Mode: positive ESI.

add_spectrum(title=1, selectedIonMz=396.2213, charge="1+", mz_array=np.array([71.0495,95.0856,109.1014,119.0856,137.0963,173.1175,180.0843,336.1997,346.1841,364.1942]), intensity_array=np.array([39.2,40.9,100.0,37.8,57.3,76.7,52.7,68.8,56.2,72.4]), label=["C4H7O+","C7H11+","C8H13+","C9H11+","C9H13O+","C9H17O3+","C10H14NS+","C19H30NO2S+","C20H28NO2S+","C20H30NO3S+"])
Result: Tentative composition C21H34NO4S+. Retention time: 12.4 min.

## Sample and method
Source: Solanum lycopersicum
MS platform: Q Exactive
Method: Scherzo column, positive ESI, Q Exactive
Extract: methanol-water (1:1)
Material: Skin
Title: Tomato Endophyte Positive Mode
Tags: Tomato, Endophyte
Repository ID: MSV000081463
